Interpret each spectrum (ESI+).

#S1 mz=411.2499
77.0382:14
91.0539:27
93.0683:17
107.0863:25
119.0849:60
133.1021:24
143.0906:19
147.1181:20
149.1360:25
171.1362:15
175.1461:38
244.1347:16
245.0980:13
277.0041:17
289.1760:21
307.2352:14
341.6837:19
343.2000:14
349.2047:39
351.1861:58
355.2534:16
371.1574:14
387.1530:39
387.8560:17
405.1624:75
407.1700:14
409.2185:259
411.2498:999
Ion formula probably C24H36NaO4+. Retention time: 3.7 min.

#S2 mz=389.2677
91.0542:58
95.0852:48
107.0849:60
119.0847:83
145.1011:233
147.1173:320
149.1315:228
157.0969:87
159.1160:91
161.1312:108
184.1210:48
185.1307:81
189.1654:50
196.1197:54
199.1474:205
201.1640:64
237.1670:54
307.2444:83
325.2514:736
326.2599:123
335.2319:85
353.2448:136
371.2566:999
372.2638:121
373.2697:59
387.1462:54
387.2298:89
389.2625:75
Tentatively 3,12-Diketocholanic acid, CC(CCC(=O)O)C1CCC2C3CCC4CC(=O)CCC4(C)C3CC(=O)C12C or a related isomer (C24H36O4, [M+H]+). Likely class: Steroids and steroid derivatives. Retention time: 3.7 min.
Candidates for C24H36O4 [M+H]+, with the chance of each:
3,12-Diketocholanic acid, CC(CCC(=O)O)C1CCC2C3CCC4CC(=O)CCC4(C)C3CC(=O)C12C, p=0.32
7,12-Dioxo-5beta-cholan-24-oic acid, CC(CCC(=O)O)C1CCC2C3C(=O)CC4CCCCC4(C)C3CC(=O)C12C, p=0.05
other, p=0.63
Peak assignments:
91.0542: C7H7+
95.0852: C7H11+
107.0849: C8H11+
119.0847: C9H11+
145.1011: C11H13+
147.1173: C11H15+
149.1315: C11H17+
159.1160: C12H15+
161.1312: C12H17+
199.1474: C15H19+
201.1640: C15H21+
325.2514: C23H33O+ (CH2O2 + H2O lost)
326.2599: C23H34O+•
353.2448: C24H33O2+ (2 H2O lost)
371.2566: C24H35O3+ (H2O lost)
372.2638: C24H36O3+•

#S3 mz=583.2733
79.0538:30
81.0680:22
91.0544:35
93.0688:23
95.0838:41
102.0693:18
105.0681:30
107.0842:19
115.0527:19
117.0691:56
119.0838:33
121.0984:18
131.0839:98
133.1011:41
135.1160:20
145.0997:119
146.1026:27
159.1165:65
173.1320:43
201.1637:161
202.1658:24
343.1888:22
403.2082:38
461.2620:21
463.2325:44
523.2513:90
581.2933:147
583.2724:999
Ion formula probably C27H44NaO12+. A better scan would help confirm this. Retention time: 3.8 min.
Peak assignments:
79.0538: C6H7+
91.0544: C7H7+
93.0688: C7H9+
117.0691: C9H9+
133.1011: C10H13+
135.1160: C10H15+
159.1165: C12H15+
173.1320: C13H17+
201.1637: C15H21+
343.1888: C19H28NaO4+
403.2082: C21H32NaO6+
463.2325: C25H35O8+
583.2724: C27H44NaO12+ precursor

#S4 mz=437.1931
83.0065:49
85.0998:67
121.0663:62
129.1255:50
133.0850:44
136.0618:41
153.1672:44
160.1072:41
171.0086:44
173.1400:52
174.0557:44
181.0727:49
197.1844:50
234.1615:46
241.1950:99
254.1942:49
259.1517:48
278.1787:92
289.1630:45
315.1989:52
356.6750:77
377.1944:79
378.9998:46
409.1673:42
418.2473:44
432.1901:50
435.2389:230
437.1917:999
Ion formula probably C24H30NaO6+. A better scan would help confirm this. Retention time: 3.8 min.

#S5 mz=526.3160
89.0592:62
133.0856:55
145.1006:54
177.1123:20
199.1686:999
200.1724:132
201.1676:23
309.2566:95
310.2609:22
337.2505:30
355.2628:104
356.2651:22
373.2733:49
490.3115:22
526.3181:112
Ion formula probably C31H44NO6+. A better scan would help confirm this. Retention time: 3.9 min.
Peak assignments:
145.1006: C11H13+
199.1686: C12H23O2+
309.2566: C23H33+
355.2628: C24H35O2+
373.2733: C24H37O3+
526.3181: C31H44NO6+ precursor

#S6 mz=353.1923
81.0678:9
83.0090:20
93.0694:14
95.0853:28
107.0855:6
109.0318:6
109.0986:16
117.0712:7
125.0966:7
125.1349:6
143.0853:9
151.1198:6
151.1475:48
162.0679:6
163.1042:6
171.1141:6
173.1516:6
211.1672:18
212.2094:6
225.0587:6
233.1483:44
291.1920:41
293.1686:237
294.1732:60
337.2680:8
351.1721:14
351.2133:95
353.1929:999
Ion formula probably C17H30NaO6+. A better scan would help confirm this. Retention time: 3.9 min.

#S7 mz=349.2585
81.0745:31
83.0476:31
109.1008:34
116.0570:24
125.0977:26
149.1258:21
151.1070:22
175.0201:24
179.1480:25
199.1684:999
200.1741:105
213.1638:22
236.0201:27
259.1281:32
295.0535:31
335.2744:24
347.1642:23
Ranked ion formulas (unconfirmed): C19H33N4O2+, score 0.19. Retention time: 4.0 min.

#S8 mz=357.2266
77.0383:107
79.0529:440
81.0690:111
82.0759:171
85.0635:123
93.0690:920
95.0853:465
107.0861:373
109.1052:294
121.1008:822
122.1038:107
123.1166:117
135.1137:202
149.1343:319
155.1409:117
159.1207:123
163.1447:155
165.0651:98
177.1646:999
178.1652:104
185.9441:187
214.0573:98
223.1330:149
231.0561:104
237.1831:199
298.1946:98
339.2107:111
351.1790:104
The ion is C19H33O6+. A better scan would help confirm this. Retention time: 4.0 min.

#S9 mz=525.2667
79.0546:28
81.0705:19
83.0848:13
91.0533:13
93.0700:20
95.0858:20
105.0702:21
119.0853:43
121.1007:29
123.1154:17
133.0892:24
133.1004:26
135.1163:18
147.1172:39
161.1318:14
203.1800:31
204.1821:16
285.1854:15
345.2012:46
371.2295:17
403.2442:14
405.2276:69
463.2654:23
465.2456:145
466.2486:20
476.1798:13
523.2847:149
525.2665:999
Ion formula probably C25H42NaO10+. A better scan would help confirm this. Retention time: 4.0 min.
Peak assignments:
79.0546: C6H7+
81.0705: C6H9+
83.0848: C6H11+
91.0533: C7H7+
93.0700: C7H9+
95.0858: C7H11+
105.0702: C8H9+
119.0853: C9H11+
121.1007: C9H13+
133.1004: C10H13+
135.1163: C10H15+
147.1172: C11H15+
161.1318: C12H17+
203.1800: C15H23+
285.1854: C19H25O2+
345.2012: C19H30NaO4+
403.2442: C22H36NaO5+
405.2276: C23H33O6+
463.2654: C24H40NaO7+ (CH2O3 lost)
465.2456: C23H38NaO8+ (C2H4O2 lost)
525.2665: C25H42NaO10+ precursor

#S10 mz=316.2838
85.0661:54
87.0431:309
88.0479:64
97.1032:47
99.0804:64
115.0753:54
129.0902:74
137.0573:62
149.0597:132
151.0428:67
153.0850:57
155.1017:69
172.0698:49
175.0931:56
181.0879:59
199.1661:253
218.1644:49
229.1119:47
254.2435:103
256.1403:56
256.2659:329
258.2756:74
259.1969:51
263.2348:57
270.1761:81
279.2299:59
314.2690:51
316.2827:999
Ion formula probably C18H38NO3+. Retention time: 4.0 min.

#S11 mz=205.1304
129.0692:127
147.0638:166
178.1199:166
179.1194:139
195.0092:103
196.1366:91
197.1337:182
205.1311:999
The ion is C10H18N2NaO+. Another ion of the same compound would help confirm this. Retention time: 4.0 min.

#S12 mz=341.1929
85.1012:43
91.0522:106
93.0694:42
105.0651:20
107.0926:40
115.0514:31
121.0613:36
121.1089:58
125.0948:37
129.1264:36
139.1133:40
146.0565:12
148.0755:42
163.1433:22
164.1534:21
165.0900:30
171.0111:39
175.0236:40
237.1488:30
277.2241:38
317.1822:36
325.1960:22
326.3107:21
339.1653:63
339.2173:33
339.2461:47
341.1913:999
Low-mass fragments fit 163.1433 C7H19N2O2+, 105.0651 C3H9N2O2+, 93.0694 C7H9+, 85.1012 C6H13+. Retention time: 4.0 min.

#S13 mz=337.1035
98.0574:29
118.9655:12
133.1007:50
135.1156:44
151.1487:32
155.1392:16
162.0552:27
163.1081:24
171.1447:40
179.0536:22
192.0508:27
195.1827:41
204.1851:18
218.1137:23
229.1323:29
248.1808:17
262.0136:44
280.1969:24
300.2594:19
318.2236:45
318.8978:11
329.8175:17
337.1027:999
Ion formula probably C18H18NaO5+. A better scan would help confirm this. Retention time: 4.1 min.

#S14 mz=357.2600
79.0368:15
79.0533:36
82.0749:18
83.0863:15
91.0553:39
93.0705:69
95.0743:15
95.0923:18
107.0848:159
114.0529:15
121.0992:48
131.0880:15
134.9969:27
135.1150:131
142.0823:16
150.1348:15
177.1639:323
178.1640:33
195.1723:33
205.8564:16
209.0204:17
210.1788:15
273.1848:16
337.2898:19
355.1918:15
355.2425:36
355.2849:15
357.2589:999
Likely formula C18H38O5 ([M+Na]+, ion C18H38NaO5+). Likely class: Organooxygen compounds. Another ion of the same compound would help confirm this. Retention time: 4.2 min.
Peak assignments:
79.0533: C6H7+
93.0705: C7H9+
107.0848: C8H11+
177.1639: C13H21+
195.1723: C11H24NaO+
357.2589: C18H38NaO5+ precursor

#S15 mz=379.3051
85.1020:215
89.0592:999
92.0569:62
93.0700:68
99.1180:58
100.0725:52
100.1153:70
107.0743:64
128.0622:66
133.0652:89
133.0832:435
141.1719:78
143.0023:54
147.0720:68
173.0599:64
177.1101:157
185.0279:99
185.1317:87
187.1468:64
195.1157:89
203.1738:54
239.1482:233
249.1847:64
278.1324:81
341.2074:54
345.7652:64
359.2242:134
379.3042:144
Likely formula C20H42O6 ([M+H]+, ion C20H43O6+). Likely class: Organooxygen compounds. Retention time: 4.2 min.
Candidates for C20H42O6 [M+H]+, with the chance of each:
2-[2-[2-[2-(2-decoxyethoxy)ethoxy]ethoxy]ethoxy]ethanol, CCCCCCCCCCOCCOCCOCCOCCOCCO, p=0.32
CC(C)CCCCCCCOCCOCCOCCOCCOCCO, p=0.12
CCCCCCC(C)CCOCCOCCOCCOCCOCCO, p=0.06
CCCCCCCC(C)COCCOCCOCCOCCOCCO, p=0.04
other, p=0.46
Peak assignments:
89.0592: C4H9O2+
93.0700: C7H9+
133.0652: C9H9O+
185.1317: C14H17+
187.1468: C14H19+
239.1482: C10H23O6+
379.3042: C20H43O6+ precursor

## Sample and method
Organism: Homo sapiens
Acquired on: maXis
Sample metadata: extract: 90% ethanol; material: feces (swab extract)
Dataset: AMG 500 09202016
Keywords: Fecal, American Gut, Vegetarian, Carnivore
